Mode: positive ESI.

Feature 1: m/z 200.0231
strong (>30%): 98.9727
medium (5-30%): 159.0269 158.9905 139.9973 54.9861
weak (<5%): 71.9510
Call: Probably not a sample metabolite as such: calcium adduct ion, CaC6H10NO4+. This scan alone may not settle the call. Confidence 0.76. It comes off at 0.2 min.

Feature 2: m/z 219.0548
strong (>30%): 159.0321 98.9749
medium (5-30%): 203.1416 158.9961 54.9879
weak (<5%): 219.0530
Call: Reads as metal adduct ion. Confidence 0.60. It comes off at 0.3 min.

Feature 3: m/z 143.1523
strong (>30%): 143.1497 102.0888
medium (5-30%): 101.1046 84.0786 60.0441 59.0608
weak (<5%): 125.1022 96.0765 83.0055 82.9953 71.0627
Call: Precursor loses C3H6 to 101.1046, C3H9N to 84.0786. It comes off at 0.3 min.

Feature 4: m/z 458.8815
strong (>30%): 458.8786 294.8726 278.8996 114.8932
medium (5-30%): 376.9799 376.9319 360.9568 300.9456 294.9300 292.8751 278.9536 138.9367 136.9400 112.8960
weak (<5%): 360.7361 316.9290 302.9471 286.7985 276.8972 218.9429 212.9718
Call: Reads as inorganic or metal-containing ion. Confidence 0.80. It comes off at 0.4 min.

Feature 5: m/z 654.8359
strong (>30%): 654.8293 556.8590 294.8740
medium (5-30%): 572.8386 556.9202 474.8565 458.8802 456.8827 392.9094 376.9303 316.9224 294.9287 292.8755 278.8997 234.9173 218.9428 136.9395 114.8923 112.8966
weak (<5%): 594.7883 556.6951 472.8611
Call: Reads as inorganic or metal-containing ion. Confidence 0.80. It comes off at 0.4 min.

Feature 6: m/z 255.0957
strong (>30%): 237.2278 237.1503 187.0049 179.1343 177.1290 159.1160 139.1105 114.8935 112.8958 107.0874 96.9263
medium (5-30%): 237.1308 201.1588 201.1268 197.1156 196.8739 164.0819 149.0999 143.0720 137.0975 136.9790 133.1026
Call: No annotation. It comes off at 0.5 min.

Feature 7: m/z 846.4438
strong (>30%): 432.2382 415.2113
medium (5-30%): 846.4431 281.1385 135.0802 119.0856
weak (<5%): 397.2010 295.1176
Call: Small ions: 135.0802 C9H11O+, 119.0856 C9H11+. It comes off at 0.6 min.

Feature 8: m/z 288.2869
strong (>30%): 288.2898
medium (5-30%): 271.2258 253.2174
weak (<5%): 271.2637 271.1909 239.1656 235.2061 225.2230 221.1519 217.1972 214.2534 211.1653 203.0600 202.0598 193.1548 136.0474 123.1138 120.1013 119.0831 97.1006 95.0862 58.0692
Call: No confident match or formula. It comes off at 0.6 min.

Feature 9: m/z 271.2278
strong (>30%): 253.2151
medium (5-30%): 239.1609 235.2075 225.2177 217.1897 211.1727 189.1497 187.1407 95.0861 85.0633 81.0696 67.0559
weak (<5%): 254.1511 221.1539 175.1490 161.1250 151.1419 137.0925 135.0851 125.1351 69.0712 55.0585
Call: Ion formula C16H31O3+; adduct and structure open. This scan alone may not settle the call. Confidence 0.96. It comes off at 0.7 min.
Annotated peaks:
  253.2151 C16H29O2+ (loss of H2O)
  95.0861 C7H11+ (loss of C9H20O3)
  81.0696 C6H9+ (loss of C10H22O3)

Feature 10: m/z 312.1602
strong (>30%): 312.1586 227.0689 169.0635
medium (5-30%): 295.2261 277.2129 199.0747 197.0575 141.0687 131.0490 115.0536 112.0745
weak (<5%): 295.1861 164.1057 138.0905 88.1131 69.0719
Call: Likely Piperettine, O=C(C=CC=CC=Cc1ccc2c(c1)OCO2)N1CCCCC1 (C19H21NO3, [M+H]+). Confidence 0.71. It comes off at 0.7 min.
Annotated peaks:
  312.1586 precursor
  227.0689 C14H11O3+ (*C(=O)C=CC=CC=Cc1ccc2c(c1)OCO2)
  199.0747 C13H11O2+ (*C=CC=CC=Cc1ccc2c(c1)OCO2)
  169.0635 C12H9O+ (loss of C7H13NO2)
  164.1057 C10H14NO+ (*C=CC=CC(=O)N1CCCCC1)
  141.0687 C11H9+ (loss of C8H13NO3)
  131.0490 C9H7O+ (loss of C10H15NO2)
  115.0536 C9H7+ (loss of C10H15NO3)
  112.0745 C6H10NO+ (*C(=O)N1CCCCC1)
Chance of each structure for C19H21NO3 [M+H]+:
  Piperettine, O=C(C=CC=CC=Cc1ccc2c(c1)OCO2)N1CCCCC1 0.71
  not listed 0.29

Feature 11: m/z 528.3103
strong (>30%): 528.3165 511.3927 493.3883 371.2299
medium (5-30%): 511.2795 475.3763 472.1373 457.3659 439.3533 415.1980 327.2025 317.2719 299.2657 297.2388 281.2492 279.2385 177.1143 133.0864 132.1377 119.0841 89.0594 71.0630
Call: Precursor loses NH3 to 511.2795. Small ions: 133.0864 C6H13O3+, 132.1377 C7H18NO+, 89.0594 C4H9O2+. It comes off at 1.0 min.

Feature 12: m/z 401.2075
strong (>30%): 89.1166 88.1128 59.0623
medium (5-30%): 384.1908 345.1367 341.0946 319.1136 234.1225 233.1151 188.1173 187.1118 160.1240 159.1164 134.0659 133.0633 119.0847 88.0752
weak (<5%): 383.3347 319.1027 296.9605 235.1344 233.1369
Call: Small ions: 159.1164 C12H15+, 119.0847 C9H11+, 88.1128 C5H14N+, 88.0752 C4H10NO+. It comes off at 1.0 min.

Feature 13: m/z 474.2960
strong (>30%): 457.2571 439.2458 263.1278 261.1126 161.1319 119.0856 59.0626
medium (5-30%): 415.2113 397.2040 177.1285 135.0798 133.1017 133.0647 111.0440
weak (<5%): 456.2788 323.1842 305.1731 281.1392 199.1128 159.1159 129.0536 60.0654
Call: Small ions: 161.1319 C12H17+, 133.1017 C10H13+, 119.0856 C9H11+, 111.0440 C6H7O2+. It comes off at 1.0 min.

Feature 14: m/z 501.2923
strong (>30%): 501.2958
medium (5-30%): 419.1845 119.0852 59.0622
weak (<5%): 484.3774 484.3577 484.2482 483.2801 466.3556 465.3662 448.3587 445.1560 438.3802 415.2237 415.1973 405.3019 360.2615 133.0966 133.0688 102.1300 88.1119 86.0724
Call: Precursor loses H2O to 483.2801. Small ions: 133.0966 C5H13N2O2+, 119.0852 C9H11+, 88.1119 C5H14N+. It comes off at 1.0 min.

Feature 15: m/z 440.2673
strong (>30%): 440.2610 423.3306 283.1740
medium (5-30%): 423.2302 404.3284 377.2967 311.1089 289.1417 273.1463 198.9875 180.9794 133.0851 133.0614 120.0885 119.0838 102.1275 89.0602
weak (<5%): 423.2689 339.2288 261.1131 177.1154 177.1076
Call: Small ions: 102.1275 C6H16N+, 89.0602 C4H9O2+. It comes off at 1.1 min.

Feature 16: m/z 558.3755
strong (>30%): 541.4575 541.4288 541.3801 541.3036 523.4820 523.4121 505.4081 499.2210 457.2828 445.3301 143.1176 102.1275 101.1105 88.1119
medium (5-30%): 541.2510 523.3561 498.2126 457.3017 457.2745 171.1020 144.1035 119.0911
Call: Small ions: 171.1020 C9H15O3+, 102.1275 C6H16N+, 88.1119 C5H14N+. It comes off at 1.1 min.

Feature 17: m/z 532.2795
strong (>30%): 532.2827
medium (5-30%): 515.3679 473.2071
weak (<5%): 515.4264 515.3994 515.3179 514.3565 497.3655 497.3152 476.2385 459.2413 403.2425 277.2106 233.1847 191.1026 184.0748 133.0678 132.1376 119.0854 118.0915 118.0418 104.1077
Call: Small ions: 132.1376 C7H18NO+, 119.0854 C9H11+. It comes off at 1.2 min.

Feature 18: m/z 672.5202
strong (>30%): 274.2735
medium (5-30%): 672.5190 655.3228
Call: Formula candidates: C41H70NO6+ 0.34. It comes off at 1.2 min.

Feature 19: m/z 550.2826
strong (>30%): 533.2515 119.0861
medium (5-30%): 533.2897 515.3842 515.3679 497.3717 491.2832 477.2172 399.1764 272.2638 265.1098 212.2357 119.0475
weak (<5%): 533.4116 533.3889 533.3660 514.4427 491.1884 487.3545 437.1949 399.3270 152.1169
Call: Precursor loses NH3 to 533.2515. Small ions: 119.0861 C9H11+. It comes off at 1.2 min.

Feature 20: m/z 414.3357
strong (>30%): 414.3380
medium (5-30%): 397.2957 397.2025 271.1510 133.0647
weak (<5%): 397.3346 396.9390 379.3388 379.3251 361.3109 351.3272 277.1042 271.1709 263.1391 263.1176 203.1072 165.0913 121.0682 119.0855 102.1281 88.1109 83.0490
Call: Small ions: 165.0913 C10H13O2+, 119.0855 C9H11+, 102.1281 C6H16N+. It comes off at 1.4 min.

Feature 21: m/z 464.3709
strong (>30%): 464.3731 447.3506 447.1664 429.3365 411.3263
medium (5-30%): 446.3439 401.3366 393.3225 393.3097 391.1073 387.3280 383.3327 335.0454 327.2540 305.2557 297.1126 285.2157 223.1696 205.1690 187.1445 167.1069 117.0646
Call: Ion formula probably C28H50NO4+. This scan alone may not settle the call. It comes off at 1.4 min.

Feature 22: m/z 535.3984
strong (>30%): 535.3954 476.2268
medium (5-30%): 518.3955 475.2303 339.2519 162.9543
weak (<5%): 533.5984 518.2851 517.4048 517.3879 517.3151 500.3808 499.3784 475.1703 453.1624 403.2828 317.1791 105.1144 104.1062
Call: Ion formula probably C30H56NaO6+. This ion alone may not settle the call. It comes off at 1.5 min.

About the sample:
Method: reversed-phase LC-MS QTOF positive mode
Run type: pooled QC
Project: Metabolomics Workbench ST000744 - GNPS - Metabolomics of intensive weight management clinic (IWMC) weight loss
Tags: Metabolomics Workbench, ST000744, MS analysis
